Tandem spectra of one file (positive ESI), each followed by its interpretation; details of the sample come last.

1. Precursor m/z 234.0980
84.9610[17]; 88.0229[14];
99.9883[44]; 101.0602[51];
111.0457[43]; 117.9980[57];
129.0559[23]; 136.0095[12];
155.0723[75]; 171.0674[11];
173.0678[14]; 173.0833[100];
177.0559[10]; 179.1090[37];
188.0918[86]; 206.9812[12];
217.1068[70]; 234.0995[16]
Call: Ion formula probably C9H16NO6+. This spectrum alone may not be enough to confirm it. Some main peaks are unassigned, so the spectrum may be mixed. RT 201 s.

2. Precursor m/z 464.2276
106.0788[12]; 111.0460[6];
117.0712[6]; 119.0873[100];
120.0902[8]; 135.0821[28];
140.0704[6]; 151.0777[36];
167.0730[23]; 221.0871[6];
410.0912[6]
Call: Ion formula probably C24H34NO8+. Another ion of the same compound would help confirm this. Some main peaks are unassigned, so the spectrum may be mixed. RT 271 s.

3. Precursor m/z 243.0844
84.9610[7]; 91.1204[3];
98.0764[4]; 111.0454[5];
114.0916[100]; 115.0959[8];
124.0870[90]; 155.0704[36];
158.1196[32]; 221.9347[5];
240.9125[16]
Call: No annotation. RT 196 s.

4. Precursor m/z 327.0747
89.0609[4]; 134.0493[15] <C7H6N2O+•>;
149.0728[3]; 247.0955[7];
247.1186[100] <C12H15N4O2+ (SO3 lost)>; 248.1257[13];
300.9310[2]; 327.0762[3] <C12H15N4O5S+ (precursor)>
Call: Ion formula probably C12H15N4O5S+. Estimated probability 0.68. RT 91 s.

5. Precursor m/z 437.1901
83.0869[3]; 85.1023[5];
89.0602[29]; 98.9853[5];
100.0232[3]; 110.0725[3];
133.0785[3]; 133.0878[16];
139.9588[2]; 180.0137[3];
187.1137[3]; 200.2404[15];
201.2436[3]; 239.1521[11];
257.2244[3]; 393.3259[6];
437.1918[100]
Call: Ion formula probably C24H30NaO6+. A better scan would help confirm this. RT 640 s.

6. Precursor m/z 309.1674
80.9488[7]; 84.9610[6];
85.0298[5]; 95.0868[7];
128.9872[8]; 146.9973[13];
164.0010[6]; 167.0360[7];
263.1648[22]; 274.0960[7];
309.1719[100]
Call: Low-mass fragments fit 95.0868 C7H11+, 85.0298 C4H5O2+. RT 334 s.

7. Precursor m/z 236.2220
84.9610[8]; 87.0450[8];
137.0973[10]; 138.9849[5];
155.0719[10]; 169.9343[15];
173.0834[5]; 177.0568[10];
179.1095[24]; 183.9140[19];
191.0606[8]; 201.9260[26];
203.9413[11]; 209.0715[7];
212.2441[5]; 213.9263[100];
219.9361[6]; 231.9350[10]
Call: Unknown. RT 222 s.

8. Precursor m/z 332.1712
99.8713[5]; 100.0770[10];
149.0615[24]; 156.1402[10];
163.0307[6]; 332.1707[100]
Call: Losses from the precursor: C6H8O6 to 156.1402. Low-mass fragments fit 100.0770 C5H10NO+. RT 131 s.

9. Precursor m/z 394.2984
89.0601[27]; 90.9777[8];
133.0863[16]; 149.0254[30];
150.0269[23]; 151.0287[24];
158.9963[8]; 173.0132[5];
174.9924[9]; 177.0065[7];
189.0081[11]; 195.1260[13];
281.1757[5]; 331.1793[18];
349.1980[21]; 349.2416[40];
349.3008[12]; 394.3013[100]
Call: Losses from the precursor: C2H7N to 349.2416. Low-mass fragments fit 89.0601 C4H9O2+. Often a marker: 89.0601 (polyethylene glycol unit); isomers are possible. RT 547 s.

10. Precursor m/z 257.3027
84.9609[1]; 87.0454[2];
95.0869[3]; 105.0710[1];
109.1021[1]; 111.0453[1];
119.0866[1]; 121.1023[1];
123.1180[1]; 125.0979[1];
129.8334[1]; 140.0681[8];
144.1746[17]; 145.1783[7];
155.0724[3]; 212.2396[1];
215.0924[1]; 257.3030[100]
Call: Ion formula probably C17H38N+. The selected precursor is its M+1 isotope peak. RT 362 s.

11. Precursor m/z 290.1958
81.0712[6] <C6H9+>; 83.0868[2];
93.0713[3]; 95.0867[6] <C7H11+>;
97.0664[7] <C6H9O+>; 121.1025[3];
181.1600[2]; 227.1640[100] <C13H23O3+ (CH5NO2 lost)>;
228.1714[14]; 229.1722[2]
Call: Ion formula probably C14H28NO5+. Estimated probability 0.79. RT 309 s.

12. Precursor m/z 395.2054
81.9935[5]; 130.1600[11];
281.2162[6]; 303.1965[19];
304.2015[8]; 349.1984[65] <C18H30NaO5+ (CH2O2 lost)>;
350.2045[7]; 379.3197[7];
395.2039[100] <C19H32NaO7+ (precursor)>
Call: Ion formula probably C19H32NaO7+. Estimated probability 0.54. RT 361 s.

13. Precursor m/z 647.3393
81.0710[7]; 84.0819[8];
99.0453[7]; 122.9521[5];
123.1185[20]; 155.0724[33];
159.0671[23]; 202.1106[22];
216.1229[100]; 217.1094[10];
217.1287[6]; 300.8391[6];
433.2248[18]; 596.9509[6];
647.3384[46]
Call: Low-mass fragments fit 123.1185 C9H15+, 99.0453 C5H7O2+, 84.0819 C5H10N+, 81.0710 C6H9+. RT 215 s.

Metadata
Source: Homo sapiens
Instrument: Q Exactive
Preparation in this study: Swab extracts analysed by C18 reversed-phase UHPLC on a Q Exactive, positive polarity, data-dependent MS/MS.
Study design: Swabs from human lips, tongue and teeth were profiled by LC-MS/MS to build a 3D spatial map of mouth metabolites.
Material: mouth swab
Method: C18 RP-UHPLC, Q Exactive, positive mode
Project: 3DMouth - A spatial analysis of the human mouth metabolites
Keywords: Human, Swab, Mouth, Teeth
Accession: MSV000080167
